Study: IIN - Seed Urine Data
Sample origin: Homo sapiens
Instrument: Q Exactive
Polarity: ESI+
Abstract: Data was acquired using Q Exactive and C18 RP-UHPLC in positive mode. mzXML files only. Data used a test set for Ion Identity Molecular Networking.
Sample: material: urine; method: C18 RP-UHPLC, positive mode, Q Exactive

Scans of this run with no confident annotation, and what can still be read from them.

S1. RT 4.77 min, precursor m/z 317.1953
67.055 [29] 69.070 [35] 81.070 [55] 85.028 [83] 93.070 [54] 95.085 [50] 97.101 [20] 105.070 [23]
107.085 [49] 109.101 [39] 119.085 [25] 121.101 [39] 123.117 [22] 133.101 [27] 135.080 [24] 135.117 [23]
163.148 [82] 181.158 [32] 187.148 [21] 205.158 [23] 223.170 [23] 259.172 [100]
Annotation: Fragments with one fitting formula: 163.148 C12H19+, 135.117 C10H15+, 123.117 C9H15+, 121.101 C9H13+, 109.101 C8H13+, 107.085 C8H11+, 105.070 C8H9+, 97.101 C7H13+, 95.085 C7H11+, 93.070 C7H9+, 85.028 C4H5O2+, 81.070 C6H9+, 69.070 C5H9+, 67.055 C5H7+.

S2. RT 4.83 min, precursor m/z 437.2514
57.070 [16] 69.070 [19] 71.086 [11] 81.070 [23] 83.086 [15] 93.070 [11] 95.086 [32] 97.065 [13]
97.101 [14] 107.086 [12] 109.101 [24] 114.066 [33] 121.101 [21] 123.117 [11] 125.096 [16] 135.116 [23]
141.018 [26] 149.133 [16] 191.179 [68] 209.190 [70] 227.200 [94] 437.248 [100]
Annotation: Ranked ion formulas (unconfirmed): C24H37O7+ (score 0.79, explains 94%); C22H38NaO7+ (score 0.09, explains 94%). Top candidate: [M+H]+ of C24H36O7. Under C24H37O7+: assigned ions: 227.200 C14H27O2+, 209.190 C14H25O+, 191.179 C14H23+, 149.133 C11H17+, 141.018 C6H5O4+, 135.116 C10H15+, 125.096 C8H13O+, 123.117 C9H15+, 121.101 C9H13+, 109.101 C8H13+, 107.086 C8H11+, 97.101 C7H13+, 97.065 C6H9O+, 95.086 C7H11+, 93.070 C7H9+, 83.086 C6H11+, 81.070 C6H9+, 71.086 C5H11+, 69.070 C5H9+, 57.070 C4H9+.

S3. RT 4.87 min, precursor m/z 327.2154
67.055 [23] [C5H7+] 69.070 [31] [C5H9+] 81.070 [54] [C6H9+] 83.086 [23] [C6H11+] 85.029 [100] [C4H5O2+] 93.070 [29] [C7H9+] 95.085 [55] [C7H11+] 105.070 [22] [C8H9+]
107.085 [35] [C8H11+] 109.101 [40] [C8H13+] 119.085 [32] [C9H11+] 121.101 [35] [C9H13+] 123.117 [23] [C9H15+] 133.101 [31] [C10H13+ (C8H18O5 lost)] 147.117 [24] [C11H15+ (C7H16O5 lost)] 183.102 [23] [C10H15O3+ (C8H16O2 lost)]
245.190 [26] [C17H25O+ (CH6O4 lost)] 263.200 [25] [C17H27O2+ (CH2O2 + H2O lost)] 268.121 [34] 273.186 [42] [C18H25O2+ (3 H2O lost)] 291.195 [37] [C18H27O3+ (2 H2O lost)] 298.131 [31]
Annotation: Best ion formula, uncertain: C18H31O5+. Another ion of the same compound would help confirm this. Confidence 0.80.

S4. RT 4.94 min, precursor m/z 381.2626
67.055 [33] [C5H7+] 69.070 [81] [C5H9+] 81.070 [100] [C6H9+] 85.029 [19] [C4H5O2+] 91.054 [29] [C7H7+] 93.070 [40] [C7H9+] 95.086 [85] [C7H11+] 107.085 [42] [C8H11+]
109.101 [36] [C8H13+] 114.066 [100] 119.085 [34] [C9H11+] 123.080 [48] [C8H11O+] 133.101 [45] [C10H13+] 135.117 [34] [C10H15+] 139.112 [33] [C9H15O+] 159.117 [19] [C12H15+]
161.133 [54] [C12H17+] 178.159 [60] 207.138 [20] [C13H19O2+ (C9H18O3 lost)] 299.201 [30] [C20H27O2+ (C2H10O3 lost)] 327.195 [36] 345.204 [28]
Annotation: Likely formula C22H36O5 ([M+H]+, ion C22H37O5+). Confidence 0.85.
Candidates, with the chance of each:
  Limaprost, CCCCC(C)CC(O)C=CC1C(O)CC(=O)C1CCCCC=CC(=O)O as [M+H]+ (0.46)
  CCCCCC(O)C=CC1OC(C(O)CC=CCCCCCC(=O)O)CC1O as [M+H-H2O]+ (0.05)
  C=CC(O)(CC=CC1C(O)CC(=O)C1CCCCCCC(=O)O)CCCC as [M+H]+ (0.05)
  other (0.44)

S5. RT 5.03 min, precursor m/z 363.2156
57.070 [9] [C4H9+] 62.060 [10] 69.070 [14] [C5H9+] 79.054 [9] [C6H7+] 81.070 [33] [C6H9+] 95.086 [15] [C7H11+] 105.070 [12] [C8H9+] 107.085 [27] [C8H11+]
109.101 [11] [C8H13+] 119.085 [14] [C9H11+] 123.117 [29] [C9H15+] 133.101 [15] [C10H13+] 145.100 [13] [C11H13+] 149.096 [8] [C10H13O+] 171.117 [13] [C13H15+ (C8H16O5 lost)] 173.131 [8]
185.133 [10] [C14H17+ (C7H14O5 lost)] 202.107 [12] 309.221 [8] 327.232 [9] 345.206 [8] [C21H29O4+ (H2O lost)] 363.215 [100] [precursor]
Annotation: Likely formula C21H30O5 ([M+H]+, ion C21H31O5+). Confidence 0.72.

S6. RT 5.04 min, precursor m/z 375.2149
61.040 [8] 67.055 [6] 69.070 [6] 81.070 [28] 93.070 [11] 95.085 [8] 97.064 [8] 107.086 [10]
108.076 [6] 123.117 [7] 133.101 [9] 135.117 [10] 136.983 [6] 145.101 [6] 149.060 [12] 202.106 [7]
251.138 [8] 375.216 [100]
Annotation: Fragments with one fitting formula: 145.101 C11H13+, 135.117 C10H15+, 133.101 C10H13+, 123.117 C9H15+, 107.086 C8H11+, 95.085 C7H11+, 93.070 C7H9+, 81.070 C6H9+, 69.070 C5H9+, 67.055 C5H7+.

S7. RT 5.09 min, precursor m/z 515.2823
67.054 [5] [C5H7+] 81.070 [9] [C6H9+] 95.086 [10] [C7H11+] 107.085 [7] [C8H11+] 114.066 [9] 121.101 [9] [C9H13+] 149.096 [8] [C10H13O+] 167.107 [10] [C10H15O2+]
243.211 [9] [C18H27+] 261.222 [10] [C18H29O+] 279.232 [36] [C18H31O2+] 339.251 [100] [C18H36NaO4+ (C6H8O6 lost)] 340.254 [8] 515.285 [8] [precursor]
Annotation: Likely formula C24H44O10 ([M+Na]+, ion C24H44NaO10+). Another ion of the same compound would help confirm this. Confidence 0.83.

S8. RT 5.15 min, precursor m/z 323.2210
55.055 [26] [C4H7+] 81.070 [43] [C6H9+] 83.086 [83] [C6H11+] 91.055 [24] [C7H7+] 93.070 [32] [C7H9+] 95.086 [88] [C7H11+] 97.101 [25] [C7H13+] 105.070 [28] [C8H9+]
109.101 [36] [C8H13+] 119.086 [35] [C9H11+] 121.101 [49] [C9H13+] 123.117 [24] [C9H15+] 135.080 [77] [C9H11O+ (C10H20O3 lost)] 145.102 [25] [C11H13+ (C8H18O4 lost)] 149.024 [84] [C8H5O3+ (C11H26O lost)] 163.076 [23] [C10H11O2+ (C9H20O2 lost)]
177.127 [100] [C12H17O+ (C7H14O3 lost)] 193.155 [26] 202.107 [25] 237.146 [35] 287.201 [78] [C19H27O2+ (2 H2O lost)] 323.217 [39]
Annotation: Likely formula C19H30O4 ([M+H]+, ion C19H31O4+). Confidence 0.84.

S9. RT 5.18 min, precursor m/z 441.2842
57.070 [8] [C4H9+] 61.040 [9] 71.086 [20] [C5H11+] 81.070 [10] [C6H9+] 83.086 [6] [C6H11+] 85.028 [19] [C4H5O2+] 85.101 [10] [C6H13+] 87.044 [10] [C4H7O2+]
89.060 [43] 95.085 [25] [C7H11+] 107.070 [100] [C4H11O3+] 109.101 [8] [C8H13+] 114.066 [62] 133.102 [6] [C10H13+] 141.018 [18] [C6H5O4+] 145.100 [5] [C11H13+]
161.132 [7] [C12H17+] 173.096 [5] [C12H13O+] 202.107 [6] 247.226 [6] [C14H31O3+ (C10H10O4 lost)] 338.092 [7] 388.906 [6]
Annotation: Best ion formula, uncertain: C24H41O7+. Confidence 0.57.

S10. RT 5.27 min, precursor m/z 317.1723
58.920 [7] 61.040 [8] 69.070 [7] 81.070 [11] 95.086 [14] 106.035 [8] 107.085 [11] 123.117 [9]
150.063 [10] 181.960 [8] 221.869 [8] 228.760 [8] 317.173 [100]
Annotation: Likely formula C17H26O4 ([M+Na]+, ion C17H26NaO4+).

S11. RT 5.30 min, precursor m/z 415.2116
52.975 [4] 67.054 [6] [C5H7+] 81.070 [7] [C6H9+] 85.028 [8] [C4H5O2+] 95.085 [9] [C7H11+] 107.085 [7] [C8H11+] 109.101 [6] [C8H13+] 114.066 [6]
119.086 [100] [C9H11+] 121.101 [22] [C9H13+] 123.117 [11] [C9H15+] 133.101 [9] [C10H13+] 158.991 [6]
Annotation: Best ion formula, uncertain: C24H31O6+. Confidence 0.80.

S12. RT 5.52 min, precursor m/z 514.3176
51.980 [5] 69.034 [6] [C4H5O+] 81.070 [8] [C6H9+] 83.086 [8] [C6H11+] 100.112 [100] [C6H14N+] 101.071 [34] 119.086 [20] [C9H11+] 340.012 [7]
Annotation: Best ion formula, uncertain: C30H44NO6+. Confidence 0.81.

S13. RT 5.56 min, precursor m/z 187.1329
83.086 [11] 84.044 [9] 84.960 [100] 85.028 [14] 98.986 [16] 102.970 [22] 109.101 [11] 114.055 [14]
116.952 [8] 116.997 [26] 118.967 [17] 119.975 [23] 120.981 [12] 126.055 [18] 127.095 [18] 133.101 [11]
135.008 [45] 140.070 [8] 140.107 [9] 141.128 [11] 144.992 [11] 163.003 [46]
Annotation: Best ion formula, uncertain: C10H19O3+. Much of the strong signal is not assigned to this ion.

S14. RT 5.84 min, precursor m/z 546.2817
55.055 [8] [C4H7+] 67.055 [13] [C5H7+] 79.054 [11] [C6H7+] 81.070 [31] [C6H9+] 88.039 [10] [C3H6NO2+] 91.054 [30] [C7H7+] 93.070 [34] [C7H9+] 95.086 [28] [C7H11+]
105.070 [16] [C8H9+] 107.086 [17] [C8H11+] 119.085 [16] [C9H11+] 121.101 [16] [C9H13+] 129.055 [13] [C6H9O3+] 133.101 [16] [C10H13+] 147.116 [13] [C11H15+] 162.826 [8]
203.180 [13] [C15H23+] 259.080 [8] 269.197 [8] 269.226 [12] [C20H29+] 286.267 [8] 361.274 [100] [C23H37O3+ (C3H8NO6P lost)]
Annotation: A weak lead: LPS 20:4, C26H44NO9P, [M+H]+. Confidence 0.52.

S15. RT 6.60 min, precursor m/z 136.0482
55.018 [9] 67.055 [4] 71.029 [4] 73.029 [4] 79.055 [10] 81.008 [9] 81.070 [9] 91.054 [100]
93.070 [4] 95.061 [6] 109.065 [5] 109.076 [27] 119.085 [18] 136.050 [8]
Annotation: Fragments with one fitting formula: 81.070 C6H9+, 55.018 C3H3O+.

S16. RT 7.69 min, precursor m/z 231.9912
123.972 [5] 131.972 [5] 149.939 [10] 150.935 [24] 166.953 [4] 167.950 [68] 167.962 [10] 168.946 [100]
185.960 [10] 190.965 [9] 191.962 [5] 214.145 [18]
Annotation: Likely inorganic or metal-containing ion. Confidence 0.80.

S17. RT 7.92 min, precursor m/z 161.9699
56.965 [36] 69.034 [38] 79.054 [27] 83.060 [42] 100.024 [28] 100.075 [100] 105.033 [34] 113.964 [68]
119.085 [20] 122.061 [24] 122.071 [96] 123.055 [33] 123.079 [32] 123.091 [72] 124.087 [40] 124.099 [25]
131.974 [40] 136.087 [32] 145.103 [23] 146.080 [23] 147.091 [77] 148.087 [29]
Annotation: Unknown.

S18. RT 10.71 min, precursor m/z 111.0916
69.045 [1] [C3H5N2+ (C3H6 lost)] 70.065 [17] [C4H8N+ (C2H3N lost)] 78.930 [1] 83.049 [1] 85.076 [1] [C4H9N2+ (C2H2 lost)] 88.004 [2] 89.002 [1] 97.009 [4]
111.092 [100] [precursor]
Annotation: Ion formula C6H11N2+; adduct and structure open. A better scan would help confirm this. Confidence 0.98.

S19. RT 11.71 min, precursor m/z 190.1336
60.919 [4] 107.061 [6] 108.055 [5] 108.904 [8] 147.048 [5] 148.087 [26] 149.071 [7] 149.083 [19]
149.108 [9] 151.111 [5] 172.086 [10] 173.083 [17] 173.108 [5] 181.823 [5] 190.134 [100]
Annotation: Best ion formula, uncertain: C11H16N3+.

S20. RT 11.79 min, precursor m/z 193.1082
107.060 [18] [C6H7N2+ (C3H6N2O lost)] 109.076 [19] [C6H9N2+ (C3H4N2O lost)] 111.092 [28] [C6H11N2+ (C3H2N2O lost)] 124.087 [13] [C6H10N3+ (C3H3NO lost)] 133.076 [13] [C8H9N2+ (CH4N2O lost)] 134.071 [38] [C7H8N3+ (C2H5NO lost)] 135.044 [43] 135.055 [23] [C7H7N2O+ (C2H6N2 lost)]
135.091 [29] [C8H11N2+ (CH2N2O lost)] 146.096 [14] 148.087 [22] [C8H10N3+ (CH3NO lost)] 150.102 [20] [C8H12N3+ (HNCO lost)] 151.086 [16] [C8H11N2O+ (CH2N2 lost)] 151.098 [48] [C7H11N4+ (C2H2O lost)] 151.123 [14] 152.082 [56] [C7H10N3O+ (C2H3N lost)]
152.117 [19] 153.065 [14] 175.085 [19] 176.082 [57] [C9H10N3O+ (NH3 lost)] 176.118 [15] 193.109 [100] [precursor]
Annotation: Best ion formula, uncertain: C9H13N4O+. A better scan would help confirm this. Confidence 0.81.

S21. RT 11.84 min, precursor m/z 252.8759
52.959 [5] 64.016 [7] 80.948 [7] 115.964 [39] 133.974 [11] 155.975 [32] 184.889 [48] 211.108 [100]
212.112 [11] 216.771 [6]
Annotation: Likely inorganic or metal-containing ion. Confidence 0.65.

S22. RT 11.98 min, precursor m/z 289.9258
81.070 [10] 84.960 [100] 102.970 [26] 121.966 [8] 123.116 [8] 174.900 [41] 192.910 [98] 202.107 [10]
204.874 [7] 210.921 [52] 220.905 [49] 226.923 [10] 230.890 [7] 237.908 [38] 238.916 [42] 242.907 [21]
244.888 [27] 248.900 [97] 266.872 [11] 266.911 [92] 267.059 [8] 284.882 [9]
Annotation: Likely inorganic or metal-containing ion. Confidence 0.80.
